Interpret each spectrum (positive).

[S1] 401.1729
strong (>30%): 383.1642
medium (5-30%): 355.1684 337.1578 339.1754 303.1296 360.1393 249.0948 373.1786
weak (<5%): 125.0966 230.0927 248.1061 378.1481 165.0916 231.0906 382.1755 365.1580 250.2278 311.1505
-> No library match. No confident formula. Losses from the precursor: H2O to 383.1642, CH2O2 to 355.1684, CH2O2 + H2O to 337.1578. Elutes at 237 s.

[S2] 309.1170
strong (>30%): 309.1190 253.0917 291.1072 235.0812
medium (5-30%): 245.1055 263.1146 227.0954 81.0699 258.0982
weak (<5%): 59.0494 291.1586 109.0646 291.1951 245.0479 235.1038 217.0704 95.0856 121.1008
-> Peaks explained: 291.1072 C12H19O8+, 253.0917 C9H17O8+. Ion C12H21O9+, likely [M+H]+ of C12H20O9; structure open. Estimated probability 0.73. Elutes at 263 s.

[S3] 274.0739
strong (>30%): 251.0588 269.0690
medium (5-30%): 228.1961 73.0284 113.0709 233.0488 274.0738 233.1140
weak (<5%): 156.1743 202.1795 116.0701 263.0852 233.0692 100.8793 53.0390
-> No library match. No confident formula. Low-mass fragments fit 73.0284 C3H5O2+. Elutes at 263 s.

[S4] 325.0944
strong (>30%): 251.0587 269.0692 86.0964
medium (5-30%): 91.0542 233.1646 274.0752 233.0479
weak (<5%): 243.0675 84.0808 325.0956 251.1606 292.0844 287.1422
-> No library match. No confident formula. Low-mass fragments fit 91.0542 C7H7+, 86.0964 C5H12N+. Elutes at 263 s.

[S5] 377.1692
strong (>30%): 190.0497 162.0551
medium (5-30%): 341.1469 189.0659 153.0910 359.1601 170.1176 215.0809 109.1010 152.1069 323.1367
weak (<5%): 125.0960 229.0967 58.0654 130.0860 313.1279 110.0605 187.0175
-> Ion C19H25N2O6+, likely [M+H]+ of C19H24N2O6; structure open. Estimated probability 0.83. Elutes at 275 s.

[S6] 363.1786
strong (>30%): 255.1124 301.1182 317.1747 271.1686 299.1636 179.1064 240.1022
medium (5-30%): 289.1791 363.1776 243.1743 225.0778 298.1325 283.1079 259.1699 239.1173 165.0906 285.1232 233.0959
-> Assigned ions: 317.1747 C19H25O4+, 299.1636 C19H23O3+, 271.1686 C18H23O2+, 179.1064 C11H15O2+. Ion C20H27O6+, likely [M+H]+ of C20H26O6; structure open. Estimated probability 0.73. Elutes at 279 s.

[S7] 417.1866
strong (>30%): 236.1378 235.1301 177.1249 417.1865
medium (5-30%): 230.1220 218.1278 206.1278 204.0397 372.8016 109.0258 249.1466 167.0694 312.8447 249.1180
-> Assigned ions: 249.1466 C13H22NaO3+, 235.1301 C12H20NaO3+, 177.1249 C10H18NaO+, 167.0694 C9H11O3+, 109.0258 C4H6NaO2+. Tentative composition C21H30NaO7+. Estimated probability 0.65. Elutes at 299 s.

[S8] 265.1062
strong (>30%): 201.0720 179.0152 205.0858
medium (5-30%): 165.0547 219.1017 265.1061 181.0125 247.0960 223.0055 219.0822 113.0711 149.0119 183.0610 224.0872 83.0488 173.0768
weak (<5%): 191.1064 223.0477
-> Assigned ions: 205.0858 C12H13O3+, 165.0547 C9H9O3+. Tentative composition C14H17O5+. Much of the strong signal is not assigned to this ion. Elutes at 305 s.

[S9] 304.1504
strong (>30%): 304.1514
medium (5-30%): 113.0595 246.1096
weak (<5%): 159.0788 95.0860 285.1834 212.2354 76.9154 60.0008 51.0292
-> Peaks explained: 246.1096 C12H17NNaO3+, 113.0595 C6H9O2+. Tentative composition C15H23NNaO4+. Estimated probability 0.84. Elutes at 311 s.
Structure candidates for C15H23NO4 [M+Na]+, most likely first: 0.11 11-(2,5-dioxopyrrol-1-yl)undecanoic acid, O=C(O)CCCCCCCCCCN1C(=O)C=CC1=O | 0.89 not listed

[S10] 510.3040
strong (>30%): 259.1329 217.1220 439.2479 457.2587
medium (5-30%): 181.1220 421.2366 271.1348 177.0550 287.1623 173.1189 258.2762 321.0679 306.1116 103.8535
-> Fragment formulas: 457.2587 C27H37O6+, 439.2479 C27H35O5+, 421.2366 C27H33O4+, 259.1329 C16H19O3+, 217.1220 C14H17O2+, 181.1220 C11H17O2+. Tentative composition C27H44NO8+. Estimated probability 0.80. Elutes at 334 s.

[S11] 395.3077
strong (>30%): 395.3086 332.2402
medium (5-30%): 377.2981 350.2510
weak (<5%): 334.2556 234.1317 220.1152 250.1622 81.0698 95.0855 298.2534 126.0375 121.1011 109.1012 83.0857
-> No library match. Formula candidates: C23H43N2OS+, score 0.90. Top candidate: [M+H]+ of C23H42N2OS. Losses from the precursor: H2O to 377.2981, C2H7N to 350.2510. Elutes at 361 s.

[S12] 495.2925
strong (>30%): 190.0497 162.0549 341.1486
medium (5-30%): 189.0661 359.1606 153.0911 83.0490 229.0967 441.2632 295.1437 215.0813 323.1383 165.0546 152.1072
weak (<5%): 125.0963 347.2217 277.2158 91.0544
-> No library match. No confident formula. Losses from the precursor: 3 H2O to 441.2632. Low-mass fragments fit 153.0911 C9H13O2+, 152.1072 C9H14NO+, 83.0490 C5H7O+. Elutes at 366 s.

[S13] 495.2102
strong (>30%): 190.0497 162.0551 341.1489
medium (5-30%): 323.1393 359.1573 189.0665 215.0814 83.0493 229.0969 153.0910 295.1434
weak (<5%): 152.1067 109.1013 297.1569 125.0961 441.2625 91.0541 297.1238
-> Fragments: 341.1489 C19H21N2O4+, 323.1393 C19H19N2O3+, 215.0814 C12H11N2O2+, 190.0497 C10H8NO3+, 189.0665 C10H9N2O2+, 162.0551 C9H8NO2+. Tentative composition C27H31N2O7+. Estimated probability 0.57. Elutes at 367 s.

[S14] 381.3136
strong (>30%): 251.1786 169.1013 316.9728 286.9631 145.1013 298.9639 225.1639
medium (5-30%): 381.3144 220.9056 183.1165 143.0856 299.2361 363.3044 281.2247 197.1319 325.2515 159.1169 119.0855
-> Tentative composition C27H41O+. Estimated probability 0.76. Elutes at 391 s.

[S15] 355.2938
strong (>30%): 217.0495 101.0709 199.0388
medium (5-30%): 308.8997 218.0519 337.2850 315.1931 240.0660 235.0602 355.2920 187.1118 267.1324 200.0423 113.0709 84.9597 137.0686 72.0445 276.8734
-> Ion formula C20H39N2O3+; adduct and structure open. This ion alone may not settle the call. Much of the strong signal is not assigned to this ion. Elutes at 415 s.

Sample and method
Organism: Hylobates lar
Acquired on: Q Exactive
Run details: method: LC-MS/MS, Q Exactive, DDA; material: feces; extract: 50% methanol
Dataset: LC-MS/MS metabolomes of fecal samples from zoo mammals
